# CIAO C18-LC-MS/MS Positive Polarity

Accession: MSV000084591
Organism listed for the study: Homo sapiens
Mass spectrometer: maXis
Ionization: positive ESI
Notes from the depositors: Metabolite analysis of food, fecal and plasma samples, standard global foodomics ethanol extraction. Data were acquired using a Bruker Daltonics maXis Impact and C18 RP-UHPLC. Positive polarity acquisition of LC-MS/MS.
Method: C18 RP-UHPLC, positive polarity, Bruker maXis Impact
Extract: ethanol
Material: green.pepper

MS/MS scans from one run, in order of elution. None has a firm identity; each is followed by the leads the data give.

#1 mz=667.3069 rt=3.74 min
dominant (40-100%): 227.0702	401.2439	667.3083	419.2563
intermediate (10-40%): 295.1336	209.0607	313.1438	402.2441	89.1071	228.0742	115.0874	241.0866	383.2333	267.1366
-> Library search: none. No formula scored well. Fragments with one fitting formula: 115.0874 C5H11N2O+, 89.1071 C4H13N2+.

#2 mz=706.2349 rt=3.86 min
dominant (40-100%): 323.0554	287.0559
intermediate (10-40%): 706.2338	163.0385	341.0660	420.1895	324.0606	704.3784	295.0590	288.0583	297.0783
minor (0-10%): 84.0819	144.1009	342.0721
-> C33H40NO16+; most likely C33H39NO16 as [M+H]+. No structure assigned. Likely class: Flavonoids. A better scan would help confirm this. (p = 0.79).
Peak assignments: 84.0819 C5H10N+; 163.0385 C9H7O3+; 287.0559 C15H11O6+; 297.0783 C20H11NO2+•; 323.0554 C18H11O6+; 341.0660 C18H13O7+; 706.2338 precursor

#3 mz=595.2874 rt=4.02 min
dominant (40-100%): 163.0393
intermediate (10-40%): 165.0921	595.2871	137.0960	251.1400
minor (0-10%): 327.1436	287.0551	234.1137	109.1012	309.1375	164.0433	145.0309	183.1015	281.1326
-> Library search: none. Tentative formulas, best first: C29H43N2O11+ (score 0.16, explains 87%). Fragments with one fitting formula: 165.0921 C10H13O2+, 109.1012 C8H13+.

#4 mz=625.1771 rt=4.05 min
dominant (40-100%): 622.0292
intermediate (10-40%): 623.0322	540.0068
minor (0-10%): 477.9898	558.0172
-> Ion formula C28H33O16+; adduct and structure open. Much of the strong signal is not assigned to this ion.

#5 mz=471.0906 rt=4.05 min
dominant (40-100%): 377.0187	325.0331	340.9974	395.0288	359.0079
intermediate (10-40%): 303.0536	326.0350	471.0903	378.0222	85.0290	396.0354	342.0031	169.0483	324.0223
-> Ion formula C21H20NaO11+; adduct and structure open. Much of the strong signal is not assigned to this ion.

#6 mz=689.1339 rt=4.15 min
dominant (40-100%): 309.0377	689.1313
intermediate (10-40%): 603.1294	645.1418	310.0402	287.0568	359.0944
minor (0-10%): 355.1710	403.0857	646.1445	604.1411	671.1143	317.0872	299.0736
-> Tentatively Luteolin 7-O-(2-apiosyl-6-malonyl)-glucoside, O=C(O)CC(=O)OCC1OC(Oc2cc(O)c3c(=O)cc(-c4ccc(O)c(O)c4)oc3c2)C(OC2OCC(O)(CO)C2O)C(O)C1O or a related isomer (C29H30O18, [M+Na]+). (p = 0.52).
Peak assignments: 287.0568 C15H11O6+; 299.0736 C11H16NaO8+; 309.0377 C15H10NaO6+; 317.0872 C13H17O9+; 359.0944 C13H20NaO10+; 403.0857 C14H20NaO12+; 645.1418 C28H30NaO16+ loss of CO2; 689.1313 precursor

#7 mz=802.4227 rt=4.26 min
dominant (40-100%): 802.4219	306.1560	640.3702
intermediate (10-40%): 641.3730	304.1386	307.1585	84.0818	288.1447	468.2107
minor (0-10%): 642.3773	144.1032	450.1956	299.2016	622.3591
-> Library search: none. No formula scored well. Precursor loses C6H10O5 to 640.3702.

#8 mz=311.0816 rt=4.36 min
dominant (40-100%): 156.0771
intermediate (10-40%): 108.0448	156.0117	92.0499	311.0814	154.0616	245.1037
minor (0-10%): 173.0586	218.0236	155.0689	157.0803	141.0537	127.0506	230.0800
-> [M+H]+ of C12H14N4O4S, probably Sulfadimethoxine, COc1cc(NS(=O)(=O)c2ccc(N)cc2)nc(OC)n1. Likely class: Benzene and substituted derivatives. (p = 0.79).
Peak assignments: 92.0499 C6H6N+ (*c1ccc(N)cc1); 108.0448 C6H6NO+; 127.0506 C5H7N2O2+; 154.0616 C6H8N3O2+ (*Nc1cc(OC)nc(OC)n1); 156.0117 C6H6NO2S+ (*S(=O)(=O)c1ccc(N)cc1); 156.0771 C6H10N3O2+ (*Nc1cc(OC)nc(OC)n1); 218.0236 C6H8N3O4S+ (*S(=O)(=O)Nc1cc(OC)nc(OC)n1); 245.1037 C12H13N4O2+ loss of H2O2S; 311.0814 precursor
Structure candidates for C12H14N4O4S [M+H]+, most likely first: Sulfadimethoxine, COc1cc(NS(=O)(=O)c2ccc(N)cc2)nc(OC)n1 0.79; sulphamoprine, COc1cc(OC)nc(NS(=O)(=O)c2ccc(N)cc2)n1 0.09; Sulfadoxine, COc1ncnc(NS(=O)(=O)c2ccc(N)cc2)c1OC 0.05; not listed 0.07

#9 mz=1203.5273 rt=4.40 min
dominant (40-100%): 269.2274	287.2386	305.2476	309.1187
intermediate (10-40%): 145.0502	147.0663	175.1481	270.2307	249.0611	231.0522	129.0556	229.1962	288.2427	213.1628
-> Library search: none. No formula scored well. Fragments with one fitting formula: 145.0502 C6H9O4+, 129.0556 C6H9O3+.

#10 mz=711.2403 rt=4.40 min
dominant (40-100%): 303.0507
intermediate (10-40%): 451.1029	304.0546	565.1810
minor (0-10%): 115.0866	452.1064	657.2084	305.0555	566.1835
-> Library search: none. Tentative formulas, best first: C35H39N2O14+ (score 0.13, explains 91%). Precursor loses C6H10O4 to 565.1810. Fragments with one fitting formula: 115.0866 C5H11N2O+.

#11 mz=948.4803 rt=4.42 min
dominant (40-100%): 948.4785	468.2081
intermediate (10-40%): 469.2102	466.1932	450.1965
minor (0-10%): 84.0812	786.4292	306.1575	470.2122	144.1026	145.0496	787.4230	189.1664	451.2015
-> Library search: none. No formula scored well. Fragments with one fitting formula: 144.1026 C7H14NO2+, 84.0812 C5H10N+.

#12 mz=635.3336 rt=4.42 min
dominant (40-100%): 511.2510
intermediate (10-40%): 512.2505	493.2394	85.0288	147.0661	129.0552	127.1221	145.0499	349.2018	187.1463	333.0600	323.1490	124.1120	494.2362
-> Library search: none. No formula scored well. Fragments with one fitting formula: 145.0499 C6H9O4+, 129.0552 C6H9O3+, 124.1120 C8H14N+, 85.0288 C4H5O2+.

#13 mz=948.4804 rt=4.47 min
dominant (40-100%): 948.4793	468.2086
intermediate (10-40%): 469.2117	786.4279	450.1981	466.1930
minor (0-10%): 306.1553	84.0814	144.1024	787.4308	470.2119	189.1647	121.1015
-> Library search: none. No formula scored well. Precursor loses C6H10O5 to 786.4279. Fragments with one fitting formula: 144.1024 C7H14NO2+, 84.0814 C5H10N+.

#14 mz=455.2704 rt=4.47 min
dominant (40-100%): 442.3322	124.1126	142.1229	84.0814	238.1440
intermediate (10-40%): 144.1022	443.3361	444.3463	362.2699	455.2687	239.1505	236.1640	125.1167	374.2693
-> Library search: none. No formula scored well. Fragments with one fitting formula: 144.1022 C7H14NO2+, 142.1229 C8H16NO+, 124.1126 C8H14N+, 84.0814 C5H10N+. Commonly read as 84.0814 (lysine or pipecolate immonium), though other structures fit.

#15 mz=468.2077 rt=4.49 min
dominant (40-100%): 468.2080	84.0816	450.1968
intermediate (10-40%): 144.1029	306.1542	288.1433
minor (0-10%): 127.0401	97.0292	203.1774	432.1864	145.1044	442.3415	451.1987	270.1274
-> Tentative composition C19H34NO12+. (p = 0.60).
Peak assignments: 84.0816 C5H10N+; 97.0292 C5H5O2+; 127.0401 C6H7O3+; 144.1029 C7H14NO2+; 306.1542 C13H24NO7+; 432.1864 C19H30NO10+ loss of 2 H2O; 450.1968 C19H32NO11+ loss of H2O; 468.2080 precursor

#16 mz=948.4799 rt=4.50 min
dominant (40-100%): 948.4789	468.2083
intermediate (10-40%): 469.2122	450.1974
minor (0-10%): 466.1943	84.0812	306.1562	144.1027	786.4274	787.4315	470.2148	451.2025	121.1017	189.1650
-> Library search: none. No formula scored well. Fragments with one fitting formula: 144.1027 C7H14NO2+, 84.0812 C5H10N+.

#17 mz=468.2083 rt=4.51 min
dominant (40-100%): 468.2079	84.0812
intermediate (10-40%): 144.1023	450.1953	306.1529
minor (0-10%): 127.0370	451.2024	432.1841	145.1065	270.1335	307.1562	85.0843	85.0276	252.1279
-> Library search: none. No formula scored well. Precursor loses C12H20O10 to 144.1023. Fragments with one fitting formula: 144.1023 C7H14NO2+, 84.0812 C5H10N+. Commonly read as 84.0812 (lysine or pipecolate immonium), though other structures fit.

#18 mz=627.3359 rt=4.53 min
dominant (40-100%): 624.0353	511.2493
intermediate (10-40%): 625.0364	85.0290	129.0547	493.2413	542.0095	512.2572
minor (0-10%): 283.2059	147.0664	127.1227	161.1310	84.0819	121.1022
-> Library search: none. No formula scored well. Fragments with one fitting formula: 129.0547 C6H9O3+, 127.1227 C7H15N2+, 121.1022 C9H13+, 85.0290 C4H5O2+.

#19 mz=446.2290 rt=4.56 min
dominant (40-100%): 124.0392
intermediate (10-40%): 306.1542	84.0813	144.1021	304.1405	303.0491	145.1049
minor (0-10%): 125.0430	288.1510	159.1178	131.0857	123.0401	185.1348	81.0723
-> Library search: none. No formula scored well. Fragments with one fitting formula: 159.1178 C12H15+, 144.1021 C7H14NO2+, 131.0857 C10H11+, 84.0813 C5H10N+. Commonly read as 84.0813 (lysine or pipecolate immonium), though other structures fit.

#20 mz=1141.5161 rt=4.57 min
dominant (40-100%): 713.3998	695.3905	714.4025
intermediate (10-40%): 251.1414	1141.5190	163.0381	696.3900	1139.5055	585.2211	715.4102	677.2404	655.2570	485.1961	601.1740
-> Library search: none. No formula scored well.

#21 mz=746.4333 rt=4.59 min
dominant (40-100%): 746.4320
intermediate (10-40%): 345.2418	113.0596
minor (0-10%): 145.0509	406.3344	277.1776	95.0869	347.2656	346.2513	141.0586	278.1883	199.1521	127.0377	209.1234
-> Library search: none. No formula scored well.

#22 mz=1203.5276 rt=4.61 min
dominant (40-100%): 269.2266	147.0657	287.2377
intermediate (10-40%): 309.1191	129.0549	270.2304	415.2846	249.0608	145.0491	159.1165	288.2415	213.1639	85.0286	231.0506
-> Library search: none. No formula scored well. Fragments with one fitting formula: 147.0657 C6H11O4+, 129.0549 C6H9O3+, 85.0286 C4H5O2+.

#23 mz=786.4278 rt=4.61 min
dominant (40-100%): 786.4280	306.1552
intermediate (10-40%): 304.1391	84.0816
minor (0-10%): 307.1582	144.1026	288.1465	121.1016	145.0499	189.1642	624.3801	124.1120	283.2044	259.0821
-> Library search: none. No formula scored well. Fragments with one fitting formula: 145.0499 C6H9O4+, 144.1026 C7H14NO2+, 124.1120 C8H14N+, 121.1016 C9H13+, 84.0816 C5H10N+. Commonly read as 84.0816 (lysine or pipecolate immonium), though other structures fit.

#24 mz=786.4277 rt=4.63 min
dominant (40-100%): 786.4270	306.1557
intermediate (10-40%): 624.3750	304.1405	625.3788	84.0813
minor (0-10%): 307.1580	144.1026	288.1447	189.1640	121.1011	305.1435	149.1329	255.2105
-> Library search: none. No formula scored well. Precursor loses C6H10O5 to 624.3750. Fragments with one fitting formula: 144.1026 C7H14NO2+, 121.1011 C9H13+, 84.0813 C5H10N+.

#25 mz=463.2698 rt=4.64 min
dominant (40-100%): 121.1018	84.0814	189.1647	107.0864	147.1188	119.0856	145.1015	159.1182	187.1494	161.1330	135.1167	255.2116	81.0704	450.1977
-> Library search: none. No formula scored well. Fragments with one fitting formula: 161.1330 C12H17+, 145.1015 C11H13+, 135.1167 C10H15+, 121.1018 C9H13+, 119.0856 C9H11+, 107.0864 C8H11+, 84.0814 C5H10N+, 81.0704 C6H9+. Commonly read as 84.0814 (lysine or pipecolate immonium), though other structures fit.

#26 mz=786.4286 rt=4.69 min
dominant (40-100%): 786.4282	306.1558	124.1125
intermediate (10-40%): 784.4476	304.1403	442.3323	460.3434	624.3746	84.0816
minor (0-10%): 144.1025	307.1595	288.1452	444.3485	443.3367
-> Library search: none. No formula scored well. Precursor loses C6H10O5 to 624.3746. Fragments with one fitting formula: 144.1025 C7H14NO2+, 124.1125 C8H14N+, 84.0816 C5H10N+. Commonly read as 84.0816 (lysine or pipecolate immonium), though other structures fit.

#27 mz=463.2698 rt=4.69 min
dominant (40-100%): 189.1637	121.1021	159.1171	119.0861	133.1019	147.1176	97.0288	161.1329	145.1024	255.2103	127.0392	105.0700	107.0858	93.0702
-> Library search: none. No formula scored well. Fragments with one fitting formula: 161.1329 C12H17+, 159.1171 C12H15+, 147.1176 C11H15+, 133.1019 C10H13+, 127.0392 C6H7O3+, 121.1021 C9H13+, 119.0861 C9H11+, 107.0858 C8H11+, 105.0700 C8H9+, 97.0288 C5H5O2+, 93.0702 C7H9+.

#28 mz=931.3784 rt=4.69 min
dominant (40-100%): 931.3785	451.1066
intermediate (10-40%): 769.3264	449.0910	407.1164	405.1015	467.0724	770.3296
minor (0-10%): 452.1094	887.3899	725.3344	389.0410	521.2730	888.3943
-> Tentative composition C41H64NaO22+. (p = 0.69).
Peak assignments: 405.1015 C14H22NaO12+; 407.1164 C14H24NaO12+; 449.0910 C15H22NaO14+; 451.1066 C15H24NaO14+; 521.2730 C26H42NaO9+; 725.3344 C34H54NaO15+; 769.3264 C35H54NaO17+; 887.3899 C40H64NaO20+ loss of CO2; 931.3785 precursor

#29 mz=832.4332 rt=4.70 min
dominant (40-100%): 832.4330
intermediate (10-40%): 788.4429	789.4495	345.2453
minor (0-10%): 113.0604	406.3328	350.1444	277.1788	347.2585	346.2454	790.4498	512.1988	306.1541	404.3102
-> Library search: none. No formula scored well. Precursor loses CO2 to 788.4429. Fragments with one fitting formula: 113.0604 C6H9O2+.
